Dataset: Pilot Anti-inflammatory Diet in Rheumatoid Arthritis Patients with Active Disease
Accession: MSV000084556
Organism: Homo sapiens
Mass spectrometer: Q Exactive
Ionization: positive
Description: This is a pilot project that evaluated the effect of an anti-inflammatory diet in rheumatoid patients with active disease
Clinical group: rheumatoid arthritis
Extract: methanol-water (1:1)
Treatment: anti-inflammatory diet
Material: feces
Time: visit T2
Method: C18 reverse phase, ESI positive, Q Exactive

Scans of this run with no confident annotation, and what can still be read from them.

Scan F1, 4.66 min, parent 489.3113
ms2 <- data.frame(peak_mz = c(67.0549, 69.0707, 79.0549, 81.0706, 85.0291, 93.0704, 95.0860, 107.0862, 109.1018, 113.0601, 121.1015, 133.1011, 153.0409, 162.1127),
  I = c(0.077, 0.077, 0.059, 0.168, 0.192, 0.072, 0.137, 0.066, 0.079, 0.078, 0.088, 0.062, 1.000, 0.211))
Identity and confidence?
Small ions: 162.1127 C7H16NO3+, 133.1011 C10H13+, 121.1015 C9H13+, 113.0601 C6H9O2+, 109.1018 C8H13+, 107.0862 C8H11+, 95.0860 C7H11+, 93.0704 C7H9+, 85.0291 C4H5O2+, 81.0706 C6H9+, 79.0549 C6H7+, 69.0707 C5H9+, 67.0549 C5H7+. No formula scored well. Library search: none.

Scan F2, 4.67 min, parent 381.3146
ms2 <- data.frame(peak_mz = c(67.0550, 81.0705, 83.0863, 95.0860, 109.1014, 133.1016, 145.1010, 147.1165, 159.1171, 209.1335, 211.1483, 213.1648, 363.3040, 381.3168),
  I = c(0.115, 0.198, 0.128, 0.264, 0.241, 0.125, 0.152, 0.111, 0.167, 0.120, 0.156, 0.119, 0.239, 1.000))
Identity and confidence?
Best ion formula, uncertain: C27H41O+.
Peak formulas, by exact mass: m/z 67.0550 C5H7+; m/z 81.0705 C6H9+; m/z 83.0863 C6H11+; m/z 95.0860 C7H11+; m/z 109.1014 C8H13+; m/z 133.1016 C10H13+; m/z 145.1010 C11H13+; m/z 147.1165 C11H15+; m/z 159.1171 C12H15+; m/z 209.1335 C16H17+; m/z 211.1483 C16H19+; m/z 213.1648 C16H21+; m/z 363.3040 C27H39+; m/z 381.3168 precursor

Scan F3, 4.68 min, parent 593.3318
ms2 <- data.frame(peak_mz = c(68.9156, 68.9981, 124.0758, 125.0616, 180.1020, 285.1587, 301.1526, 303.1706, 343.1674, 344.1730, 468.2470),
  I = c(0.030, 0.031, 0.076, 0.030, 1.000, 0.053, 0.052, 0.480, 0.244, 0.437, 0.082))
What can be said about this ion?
[M+H]+ of C33H44N4O6; best candidate, uncertain: Urobilinogen, CCC1=C(C)C(Cc2[nH]c(Cc3[nH]c(CC4NC(=O)C(C)=C4CC)c(C)c3CCC(=O)O)c(CCC(=O)O)c2C)NC1=O. Likely class: Tetrapyrroles and derivatives.
Ranked candidates for C33H44N4O6 [M+H]+: 0.69 Urobilinogen, CCC1=C(C)C(Cc2[nH]c(Cc3[nH]c(CC4NC(=O)C(C)=C4CC)c(C)c3CCC(=O)O)c(CCC(=O)O)c2C)NC1=O; 0.06 CCC1=C(C)C(Cc2[nH]c(Cc3[nH]c(CC4NC(=O)C(CC)=C4C)c(C)c3CCC(=O)O)c(CCC(=O)O)c2C)NC1=O; 0.25 other
Peak formulas, by exact mass: m/z 124.0758 C7H10NO+; m/z 180.1020 C10H14NO2+; m/z 303.1706 C17H23N2O3+; m/z 343.1674 C19H23N2O4+; m/z 344.1730 C19H24N2O4+•

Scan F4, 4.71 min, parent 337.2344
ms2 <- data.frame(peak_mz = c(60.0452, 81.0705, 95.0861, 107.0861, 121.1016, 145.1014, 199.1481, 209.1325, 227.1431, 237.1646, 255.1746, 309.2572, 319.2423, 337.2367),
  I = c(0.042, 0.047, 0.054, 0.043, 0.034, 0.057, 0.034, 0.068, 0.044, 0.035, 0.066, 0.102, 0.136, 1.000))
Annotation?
Best ion formula, uncertain: C18H34NaO4+. This spectrum alone may not be enough to confirm it.
Peak formulas, by exact mass: m/z 81.0705 C6H9+; m/z 95.0861 C7H11+; m/z 107.0861 C8H11+; m/z 121.1016 C9H13+; m/z 145.1014 C11H13+; m/z 199.1481 C15H19+; m/z 337.2367 precursor

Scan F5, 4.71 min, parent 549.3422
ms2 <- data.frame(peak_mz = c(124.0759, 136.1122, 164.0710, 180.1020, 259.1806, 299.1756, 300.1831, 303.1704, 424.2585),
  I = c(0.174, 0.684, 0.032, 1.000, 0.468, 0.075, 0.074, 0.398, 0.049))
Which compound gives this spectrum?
Small ions: 136.1122 C9H14N+, 124.0759 C7H10NO+. No formula scored well. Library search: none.

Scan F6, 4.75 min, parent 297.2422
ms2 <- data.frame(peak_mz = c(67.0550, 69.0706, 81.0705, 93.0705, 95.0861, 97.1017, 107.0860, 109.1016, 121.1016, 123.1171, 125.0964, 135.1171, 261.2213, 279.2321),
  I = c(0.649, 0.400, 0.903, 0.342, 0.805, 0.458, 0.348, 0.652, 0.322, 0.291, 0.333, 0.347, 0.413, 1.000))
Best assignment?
Tentatively the lipid FA 18:1;O2 (C18H34O4, [M+H-H2O]+).
Peak formulas, by exact mass: m/z 67.0550 C5H7+; m/z 69.0706 C5H9+; m/z 81.0705 C6H9+; m/z 93.0705 C7H9+; m/z 95.0861 C7H11+; m/z 97.1017 C7H13+; m/z 107.0860 C8H11+; m/z 109.1016 C8H13+; m/z 121.1016 C9H13+; m/z 123.1171 C9H15+; m/z 125.0964 C8H13O+; m/z 135.1171 C10H15+; m/z 261.2213 C18H29O+; m/z 279.2321 C18H31O2+

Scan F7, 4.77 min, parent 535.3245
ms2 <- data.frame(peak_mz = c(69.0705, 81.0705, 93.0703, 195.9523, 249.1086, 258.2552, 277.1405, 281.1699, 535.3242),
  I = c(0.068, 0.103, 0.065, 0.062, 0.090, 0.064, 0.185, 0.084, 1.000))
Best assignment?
Best ion formula, uncertain: C28H48NaO8+. This scan alone may not settle the call.
Peak formulas, by exact mass: m/z 69.0705 C5H9+; m/z 81.0705 C6H9+; m/z 93.0703 C7H9+; m/z 277.1405 C14H22NaO4+; m/z 535.3242 precursor

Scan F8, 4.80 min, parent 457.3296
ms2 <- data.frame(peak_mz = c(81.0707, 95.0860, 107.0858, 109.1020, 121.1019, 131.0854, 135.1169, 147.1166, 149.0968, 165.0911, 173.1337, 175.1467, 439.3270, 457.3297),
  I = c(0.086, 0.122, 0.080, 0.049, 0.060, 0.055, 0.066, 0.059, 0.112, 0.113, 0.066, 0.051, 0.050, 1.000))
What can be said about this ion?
Best ion formula, uncertain: C29H45O4+. This scan alone may not settle the call.
Ranked candidates for C29H44O4 [M+H]+: 0.10 CC1(C(=O)O)CCC2(C)CCC3C(=CC(=O)C4C3(C)CCC3C(C)(C)C(O)CCC34C)C2C1; 0.06 CC(C)=CCCC1=C2C(CC3(C)C2CC(O)C2C4(C)CCC(O)C(C)C4CCC23C)OC1=O; 0.84 other
Peak formulas, by exact mass: m/z 81.0707 C6H9+; m/z 95.0860 C7H11+; m/z 107.0858 C8H11+; m/z 109.1020 C8H13+; m/z 121.1019 C9H13+; m/z 131.0854 C10H11+; m/z 135.1169 C10H15+; m/z 147.1166 C11H15+; m/z 149.0968 C10H13O+; m/z 165.0911 C10H13O2+; m/z 173.1337 C13H17+; m/z 457.3297 precursor

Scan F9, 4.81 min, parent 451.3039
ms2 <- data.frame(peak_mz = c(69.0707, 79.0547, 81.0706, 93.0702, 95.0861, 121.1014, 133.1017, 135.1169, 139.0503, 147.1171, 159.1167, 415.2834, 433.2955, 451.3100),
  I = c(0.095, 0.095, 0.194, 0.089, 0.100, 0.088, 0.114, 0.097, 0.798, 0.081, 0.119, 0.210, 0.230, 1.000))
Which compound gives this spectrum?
Mass differences fit H2O to 433.2955, 2 H2O to 415.2834. Small ions: 159.1167 C12H15+, 147.1171 C11H15+, 139.0503 C6H7N2O2+, 135.1169 C10H15+, 133.1017 C10H13+, 121.1014 C9H13+, 95.0861 C7H11+, 93.0702 C7H9+, 81.0706 C6H9+, 79.0547 C6H7+, 69.0707 C5H9+. Formula candidates: C25H40N4NaO2+, score 0.09. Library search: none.

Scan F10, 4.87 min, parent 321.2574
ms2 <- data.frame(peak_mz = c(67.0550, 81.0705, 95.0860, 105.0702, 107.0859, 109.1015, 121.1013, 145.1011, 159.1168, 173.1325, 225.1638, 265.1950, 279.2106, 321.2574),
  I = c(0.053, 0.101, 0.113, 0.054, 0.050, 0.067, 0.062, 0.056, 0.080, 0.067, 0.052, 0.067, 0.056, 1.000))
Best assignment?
Best ion formula, uncertain: C24H33+.
Peak formulas, by exact mass: m/z 67.0550 C5H7+; m/z 81.0705 C6H9+; m/z 95.0860 C7H11+; m/z 105.0702 C8H9+; m/z 107.0859 C8H11+; m/z 109.1015 C8H13+; m/z 121.1013 C9H13+; m/z 145.1011 C11H13+; m/z 159.1168 C12H15+; m/z 173.1325 C13H17+; m/z 225.1638 C17H21+; m/z 265.1950 C20H25+; m/z 279.2106 C21H27+; m/z 321.2574 precursor

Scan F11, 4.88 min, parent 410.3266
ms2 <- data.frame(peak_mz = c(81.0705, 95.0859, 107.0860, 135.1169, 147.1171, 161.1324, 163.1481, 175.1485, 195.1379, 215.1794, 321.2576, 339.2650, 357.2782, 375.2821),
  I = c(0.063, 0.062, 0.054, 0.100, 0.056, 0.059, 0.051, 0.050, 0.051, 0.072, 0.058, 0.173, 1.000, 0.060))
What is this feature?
[M+NH4]+ of C24H40O4; probably Deoxycholic acid, CC(CCC(=O)O)C1CCC2C3CCC4CC(O)CCC4(C)C3CC(O)C12C or a near isomer. Likely class: Steroids and steroid derivatives.
Ranked candidates for C24H40O4 [M+NH4]+: 0.41 Deoxycholic acid, CC(CCC(=O)O)C1CCC2C3CCC4CC(O)CCC4(C)C3CC(O)C12C; 0.08 Hyodeoxycholic acid, CC(CCC(=O)O)C1CCC2C3CC(O)C4CC(O)CCC4(C)C3CCC12C; 0.08 ChenoDeoxyCholic acid, CC(CCC(=O)O)C1CCC2C3C(O)CC4CC(O)CCC4(C)C3CCC12C; 0.04 CC(CCC(=O)O)C1CCC2C3CCC4CC(O)CCC4(C)C3C(O)CC12C; 0.04 11beta,12beta-Dihydroxy-5beta-cholan-24-oic Acid, CC(CCC(=O)O)C1CCC2C3CCC4CCCCC4(C)C3C(O)C(O)C12C; 0.35 other
Peak formulas, by exact mass: m/z 81.0705 C6H9+; m/z 95.0859 C7H11+; m/z 107.0860 C8H11+; m/z 135.1169 C10H15+; m/z 147.1171 C11H15+; m/z 161.1324 C12H17+; m/z 163.1481 C12H19+; m/z 175.1485 C13H19+; m/z 195.1379 C12H19O2+; m/z 215.1794 C16H23+; m/z 321.2576 C24H33+; m/z 357.2782 C24H37O2+

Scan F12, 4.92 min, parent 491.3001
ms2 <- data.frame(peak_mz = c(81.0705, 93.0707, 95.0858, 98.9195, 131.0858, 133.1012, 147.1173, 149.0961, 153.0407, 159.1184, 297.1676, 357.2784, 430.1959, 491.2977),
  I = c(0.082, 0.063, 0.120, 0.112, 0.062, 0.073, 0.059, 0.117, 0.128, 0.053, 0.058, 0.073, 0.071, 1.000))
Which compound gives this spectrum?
Small ions: 149.0961 C10H13O+, 147.1173 C11H15+, 133.1012 C10H13+, 131.0858 C10H11+, 95.0858 C7H11+, 93.0707 C7H9+, 81.0705 C6H9+. No formula scored well. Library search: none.

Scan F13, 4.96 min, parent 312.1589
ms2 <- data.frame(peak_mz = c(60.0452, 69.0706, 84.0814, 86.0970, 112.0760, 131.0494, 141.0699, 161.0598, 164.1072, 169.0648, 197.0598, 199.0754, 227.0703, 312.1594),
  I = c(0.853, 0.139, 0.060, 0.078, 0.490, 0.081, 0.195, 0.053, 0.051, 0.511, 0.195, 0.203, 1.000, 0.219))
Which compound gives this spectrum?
[M+H]+ of C19H21NO3; best candidate, uncertain: Piperettine, O=C(C=CC=CC=Cc1ccc2c(c1)OCO2)N1CCCCC1. Likely class: Benzodioxoles.
Ranked candidates for C19H21NO3 [M+H]+: 0.70 Piperettine, O=C(C=CC=CC=Cc1ccc2c(c1)OCO2)N1CCCCC1; 0.30 other
Peak formulas, by exact mass: m/z 60.0452 C2H6NO+; m/z 69.0706 C5H9+; m/z 84.0814 C5H10N+; m/z 86.0970 C5H12N+; m/z 112.0760 C6H10NO+; m/z 131.0494 C9H7O+; m/z 141.0699 C11H9+; m/z 161.0598 C10H9O2+; m/z 164.1072 C10H14NO+; m/z 169.0648 C12H9O+; m/z 197.0598 C13H9O2+; m/z 199.0754 C13H11O2+; m/z 227.0703 C14H11O3+; m/z 312.1594 precursor

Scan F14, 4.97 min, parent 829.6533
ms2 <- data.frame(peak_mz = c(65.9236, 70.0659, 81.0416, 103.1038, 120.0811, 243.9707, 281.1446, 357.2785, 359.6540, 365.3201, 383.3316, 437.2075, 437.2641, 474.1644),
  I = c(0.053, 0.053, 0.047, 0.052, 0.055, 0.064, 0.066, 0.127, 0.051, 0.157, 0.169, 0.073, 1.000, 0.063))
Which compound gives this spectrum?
Small ions: 120.0811 C8H10N+, 70.0659 C4H8N+. No formula scored well. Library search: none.

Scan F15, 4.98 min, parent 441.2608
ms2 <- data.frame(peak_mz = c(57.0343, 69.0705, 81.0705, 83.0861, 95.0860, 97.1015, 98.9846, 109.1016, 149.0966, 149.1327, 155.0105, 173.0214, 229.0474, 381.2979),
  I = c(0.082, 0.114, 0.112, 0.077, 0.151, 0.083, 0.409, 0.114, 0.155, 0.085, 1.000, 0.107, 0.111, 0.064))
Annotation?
Likely the lipid LPG O-14:1 (C20H41O8P, [M+H]+).
Peak formulas, by exact mass: m/z 57.0343 C3H5O+; m/z 69.0705 C5H9+; m/z 81.0705 C6H9+; m/z 83.0861 C6H11+; m/z 95.0860 C7H11+; m/z 97.1015 C7H13+; m/z 98.9846 H4O4P+; m/z 109.1016 C8H13+; m/z 149.0966 C10H13O+; m/z 149.1327 C11H17+; m/z 155.0105 C3H8O5P+; m/z 173.0214 C3H10O6P+; m/z 229.0474 C6H14O7P+
